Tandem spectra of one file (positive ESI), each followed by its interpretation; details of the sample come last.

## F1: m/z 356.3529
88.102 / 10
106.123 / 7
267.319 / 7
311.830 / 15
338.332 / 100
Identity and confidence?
Ion formula probably C22H46NO2+. Some main peaks are unassigned, so the spectrum may be mixed. It comes off at 16.9 min.

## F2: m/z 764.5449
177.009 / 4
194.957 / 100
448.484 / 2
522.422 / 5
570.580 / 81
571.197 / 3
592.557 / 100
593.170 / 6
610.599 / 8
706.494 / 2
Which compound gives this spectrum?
Ion formula probably C40H79NO10P+. A better scan would help confirm this. It comes off at 16.4 min.

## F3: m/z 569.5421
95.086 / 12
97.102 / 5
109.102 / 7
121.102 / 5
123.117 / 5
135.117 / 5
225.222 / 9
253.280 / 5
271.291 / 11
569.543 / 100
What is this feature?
Small ions: 135.117 C10H15+, 123.117 C9H15+, 121.102 C9H13+, 109.102 C8H13+, 97.102 C7H13+, 95.086 C7H11+. It comes off at 16.3 min.

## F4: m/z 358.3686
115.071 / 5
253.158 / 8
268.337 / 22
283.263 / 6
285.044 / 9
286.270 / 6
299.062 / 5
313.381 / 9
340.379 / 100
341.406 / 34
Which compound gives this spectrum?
Ion formula probably C22H48NO2+. It comes off at 16.0 min.

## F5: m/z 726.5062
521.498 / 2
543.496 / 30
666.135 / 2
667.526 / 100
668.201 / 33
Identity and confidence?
Ion formula probably C38H74NNaO8P+. A better scan would help confirm this. Some main peaks are unassigned, so the spectrum may be mixed. It comes off at 16.4 min.

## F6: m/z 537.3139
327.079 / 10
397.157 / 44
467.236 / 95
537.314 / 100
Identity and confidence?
Ion formula probably C33H46O4P+. Class: Organic phosphoric acids and derivatives. Estimated probability 0.81. It comes off at 16.3 min.
Peak assignments: m/z 327.079 C18H16O4P+; m/z 397.157 C23H26O4P+; m/z 467.236 C28H36O4P+ (C5H10 lost); m/z 537.314 precursor
Ranked candidates for C33H45O4P [M+H]+: 0.36 tris[4-(2-methylbutan-2-yl)phenyl] phosphate, CCC(C)(C)c1ccc(OP(=O)(Oc2ccc(C(C)(C)CC)cc2)Oc2ccc(C(C)(C)CC)cc2)cc1; 0.10 tris[2-(2-methylbutan-2-yl)phenyl] phosphate, CCC(C)(C)c1ccccc1OP(=O)(Oc1ccccc1C(C)(C)CC)Oc1ccccc1C(C)(C)CC; 0.04 tris(2-pentylphenyl) phosphate, CCCCCc1ccccc1OP(=O)(Oc1ccccc1CCCCC)Oc1ccccc1CCCCC; 0.04 tris(4-pentylphenyl) phosphate, CCCCCc1ccc(OP(=O)(Oc2ccc(CCCCC)cc2)Oc2ccc(CCCCC)cc2)cc1; 0.46 not listed

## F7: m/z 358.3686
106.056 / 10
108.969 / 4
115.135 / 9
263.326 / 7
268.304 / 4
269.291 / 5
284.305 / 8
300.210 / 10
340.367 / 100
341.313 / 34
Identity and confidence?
Ion formula probably C22H48NO2+. Some main peaks are unassigned, so the spectrum may be mixed. It comes off at 16.7 min.

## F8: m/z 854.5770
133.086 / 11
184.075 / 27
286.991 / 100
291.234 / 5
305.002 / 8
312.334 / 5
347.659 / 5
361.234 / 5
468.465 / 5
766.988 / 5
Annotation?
Ion formula probably C43H85NO13P+. A better scan would help confirm this. It comes off at 16.8 min.

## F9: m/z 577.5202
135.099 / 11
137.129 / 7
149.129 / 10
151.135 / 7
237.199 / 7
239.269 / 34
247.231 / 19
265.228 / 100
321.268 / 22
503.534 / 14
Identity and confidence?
Ion formula probably C37H69O4+. Some main peaks are unassigned, so the spectrum may be mixed. It comes off at 16.9 min.

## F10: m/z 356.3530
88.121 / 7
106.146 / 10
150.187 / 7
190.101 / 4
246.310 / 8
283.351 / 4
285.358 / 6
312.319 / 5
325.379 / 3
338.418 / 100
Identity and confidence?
Ion formula probably C22H46NO2+. Some main peaks are unassigned, so the spectrum may be mixed. It comes off at 16.0 min.

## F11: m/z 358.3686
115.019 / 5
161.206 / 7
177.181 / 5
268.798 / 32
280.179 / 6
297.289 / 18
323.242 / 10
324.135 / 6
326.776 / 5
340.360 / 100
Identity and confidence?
Ion formula C22H48NO2+; adduct and structure open. It comes off at 16.4 min.

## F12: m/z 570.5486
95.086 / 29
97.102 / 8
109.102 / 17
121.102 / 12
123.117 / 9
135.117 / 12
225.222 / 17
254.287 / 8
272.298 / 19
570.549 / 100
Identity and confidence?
Small ions: 135.117 C10H15+, 123.117 C9H15+, 121.102 C9H13+, 109.102 C8H13+, 97.102 C7H13+, 95.086 C7H11+. It comes off at 16.2 min.

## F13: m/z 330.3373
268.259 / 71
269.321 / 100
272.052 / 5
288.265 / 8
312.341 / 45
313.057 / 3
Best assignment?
Ion formula C20H44NO2+; adduct and structure open. A better scan would help confirm this. Some main peaks are unassigned, so the spectrum may be mixed. It comes off at 16.7 min.

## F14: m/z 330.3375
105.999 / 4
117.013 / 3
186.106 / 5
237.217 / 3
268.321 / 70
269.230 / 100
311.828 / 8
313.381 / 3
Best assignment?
Ion formula probably C20H44NO2+. Some main peaks are unassigned, so the spectrum may be mixed. It comes off at 16.4 min.

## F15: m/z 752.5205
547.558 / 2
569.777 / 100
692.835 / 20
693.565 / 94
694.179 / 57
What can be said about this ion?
Ion formula C40H76NNaO8P+; adduct and structure open. A better scan would help confirm this. Some main peaks are unassigned, so the spectrum may be mixed. It comes off at 16.7 min.

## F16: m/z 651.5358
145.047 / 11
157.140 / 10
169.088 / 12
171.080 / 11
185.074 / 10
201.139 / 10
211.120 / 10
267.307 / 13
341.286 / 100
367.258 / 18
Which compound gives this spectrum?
Ion formula probably C43H71O4+. A better scan would help confirm this. Estimated probability 0.73. It comes off at 16.8 min.
Peak assignments: m/z 171.080 C12H11O+; m/z 341.286 C24H37O+

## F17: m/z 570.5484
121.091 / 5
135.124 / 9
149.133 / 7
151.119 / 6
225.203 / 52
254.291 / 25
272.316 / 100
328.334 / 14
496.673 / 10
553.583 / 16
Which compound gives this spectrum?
Ion formula probably C35H72NO4+. A better scan would help confirm this. Some main peaks are unassigned, so the spectrum may be mixed. It comes off at 16.5 min.

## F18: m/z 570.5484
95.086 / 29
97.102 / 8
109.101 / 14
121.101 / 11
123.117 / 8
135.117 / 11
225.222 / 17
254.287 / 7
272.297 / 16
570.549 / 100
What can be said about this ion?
Ion formula probably C35H72NO4+. A better scan would help confirm this. Estimated probability 0.69. It comes off at 16.5 min.
Peak assignments: m/z 95.086 C7H11+; m/z 97.102 C7H13+; m/z 109.101 C8H13+; m/z 121.101 C9H13+; m/z 123.117 C9H15+; m/z 135.117 C10H15+; m/z 225.222 C15H29O+; m/z 570.549 precursor

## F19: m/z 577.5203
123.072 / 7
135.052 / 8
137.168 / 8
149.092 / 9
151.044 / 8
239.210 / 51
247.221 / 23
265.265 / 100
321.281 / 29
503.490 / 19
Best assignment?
Ion formula probably C37H69O4+. Some main peaks are unassigned, so the spectrum may be mixed. It comes off at 16.8 min.

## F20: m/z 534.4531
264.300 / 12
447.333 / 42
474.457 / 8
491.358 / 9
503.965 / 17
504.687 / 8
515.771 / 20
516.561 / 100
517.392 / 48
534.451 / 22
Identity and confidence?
Ion formula probably C33H60NO4+. A better scan would help confirm this. Some main peaks are unassigned, so the spectrum may be mixed. It comes off at 16.0 min.

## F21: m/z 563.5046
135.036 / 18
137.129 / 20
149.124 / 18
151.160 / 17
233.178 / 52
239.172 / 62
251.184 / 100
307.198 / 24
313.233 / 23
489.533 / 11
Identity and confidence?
Ion formula C36H67O4+; adduct and structure open. A better scan would help confirm this. Some main peaks are unassigned, so the spectrum may be mixed. It comes off at 16.6 min.

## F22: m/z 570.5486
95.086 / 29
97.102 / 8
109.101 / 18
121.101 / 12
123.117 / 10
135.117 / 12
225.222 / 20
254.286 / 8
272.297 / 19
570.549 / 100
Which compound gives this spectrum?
Small ions: 135.117 C10H15+, 123.117 C9H15+, 121.101 C9H13+, 109.101 C8H13+, 97.102 C7H13+, 95.086 C7H11+. It comes off at 16.0 min.

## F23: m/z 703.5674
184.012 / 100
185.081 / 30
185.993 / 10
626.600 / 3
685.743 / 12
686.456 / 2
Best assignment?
Ion formula probably C47H75O4+. A better scan would help confirm this. Some main peaks are unassigned, so the spectrum may be mixed. It comes off at 16.5 min.

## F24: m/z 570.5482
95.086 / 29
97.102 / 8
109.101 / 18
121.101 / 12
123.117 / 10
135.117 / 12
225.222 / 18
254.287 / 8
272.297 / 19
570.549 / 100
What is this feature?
Small ions: 135.117 C10H15+, 123.117 C9H15+, 121.101 C9H13+, 109.101 C8H13+, 97.102 C7H13+, 95.086 C7H11+. It comes off at 16.3 min.

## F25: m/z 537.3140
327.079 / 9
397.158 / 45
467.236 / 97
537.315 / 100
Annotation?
Ion formula probably C33H46O4P+. Class: Organic phosphoric acids and derivatives. Estimated probability 0.81. It comes off at 16.1 min.
Peak assignments: m/z 327.079 C18H16O4P+; m/z 397.158 C23H26O4P+; m/z 467.236 C28H36O4P+ (C5H10 lost); m/z 537.315 precursor
Ranked candidates for C33H45O4P [M+H]+: 0.36 tris[4-(2-methylbutan-2-yl)phenyl] phosphate, CCC(C)(C)c1ccc(OP(=O)(Oc2ccc(C(C)(C)CC)cc2)Oc2ccc(C(C)(C)CC)cc2)cc1; 0.10 tris[2-(2-methylbutan-2-yl)phenyl] phosphate, CCC(C)(C)c1ccccc1OP(=O)(Oc1ccccc1C(C)(C)CC)Oc1ccccc1C(C)(C)CC; 0.04 tris(2-pentylphenyl) phosphate, CCCCCc1ccccc1OP(=O)(Oc1ccccc1CCCCC)Oc1ccccc1CCCCC; 0.04 tris(4-pentylphenyl) phosphate, CCCCCc1ccc(OP(=O)(Oc2ccc(CCCCC)cc2)Oc2ccc(CCCCC)cc2)cc1; 0.46 not listed

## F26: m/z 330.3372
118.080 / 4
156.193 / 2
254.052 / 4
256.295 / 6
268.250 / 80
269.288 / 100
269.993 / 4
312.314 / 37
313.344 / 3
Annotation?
Ion formula probably C20H44NO2+. A better scan would help confirm this. Some main peaks are unassigned, so the spectrum may be mixed. It comes off at 16.2 min.

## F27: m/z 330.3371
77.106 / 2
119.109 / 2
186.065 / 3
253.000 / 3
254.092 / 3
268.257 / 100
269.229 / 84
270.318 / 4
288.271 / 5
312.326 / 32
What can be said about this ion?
Ion formula probably C20H44NO2+. Some main peaks are unassigned, so the spectrum may be mixed. It comes off at 16.8 min.

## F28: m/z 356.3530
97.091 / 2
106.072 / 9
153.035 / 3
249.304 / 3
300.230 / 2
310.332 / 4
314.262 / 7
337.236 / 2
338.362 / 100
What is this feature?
Ion formula C22H46NO2+; adduct and structure open. Some main peaks are unassigned, so the spectrum may be mixed. It comes off at 16.3 min.

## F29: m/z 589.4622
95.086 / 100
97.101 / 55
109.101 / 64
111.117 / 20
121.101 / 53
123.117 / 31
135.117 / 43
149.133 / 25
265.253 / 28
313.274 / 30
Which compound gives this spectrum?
Ranked ion formulas (unconfirmed): C40H61O3+, score 0.77. If C40H61O3+: fragment formulas: 313.274 C19H37O3+, 265.253 C18H33O+, 149.133 C11H17+, 135.117 C10H15+, 123.117 C9H15+, 121.101 C9H13+, 111.117 C8H15+, 109.101 C8H13+, 97.101 C7H13+, 95.086 C7H11+. It comes off at 16.8 min.

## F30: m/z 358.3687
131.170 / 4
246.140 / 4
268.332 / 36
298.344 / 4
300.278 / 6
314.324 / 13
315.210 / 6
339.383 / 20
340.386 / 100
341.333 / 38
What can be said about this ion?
Ion formula probably C22H48NO2+. It comes off at 16.6 min.

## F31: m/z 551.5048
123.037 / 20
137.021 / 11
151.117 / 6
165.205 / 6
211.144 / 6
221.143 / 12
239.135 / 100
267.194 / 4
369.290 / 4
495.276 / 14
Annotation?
Ion formula C35H67O4+; adduct and structure open. A better scan would help confirm this. Some main peaks are unassigned, so the spectrum may be mixed. It comes off at 16.6 min.

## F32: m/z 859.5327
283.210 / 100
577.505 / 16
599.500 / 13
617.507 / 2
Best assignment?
Ion formula probably C43H81NaO13P+. This ion alone may not settle the call. Some main peaks are unassigned, so the spectrum may be mixed. It comes off at 16.9 min.

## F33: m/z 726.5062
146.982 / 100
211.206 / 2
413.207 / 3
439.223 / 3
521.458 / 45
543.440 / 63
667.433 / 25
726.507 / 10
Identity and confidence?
Likely formula C38H74NO8P ([M+Na]+, ion C38H74NNaO8P+). Class: Glycerophospholipids. Estimated probability 0.87. It comes off at 16.4 min.
Peak assignments: m/z 146.982 C2H5NaO4P+; m/z 521.458 C33H61O4+; m/z 667.433 C35H65NaO8P+ (C3H9N lost); m/z 726.507 precursor

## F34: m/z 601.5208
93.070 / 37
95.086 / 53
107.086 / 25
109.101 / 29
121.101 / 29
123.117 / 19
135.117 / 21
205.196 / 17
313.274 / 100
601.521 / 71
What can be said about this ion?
Ion formula probably C39H69O4+. It comes off at 16.6 min.
Peak assignments: m/z 93.070 C7H9+; m/z 95.086 C7H11+; m/z 107.086 C8H11+; m/z 109.101 C8H13+; m/z 121.101 C9H13+; m/z 123.117 C9H15+; m/z 135.117 C10H15+; m/z 205.196 C15H25+; m/z 313.274 C19H37O3+; m/z 601.521 precursor

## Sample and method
Sample origin: Homo sapiens
Instrument: LTQ Orbitrap Velos
Sample: treatment: viral protein NSP5 C145A mutant plasmid; time: 48 h; material: cells; strain: HEK293T
Data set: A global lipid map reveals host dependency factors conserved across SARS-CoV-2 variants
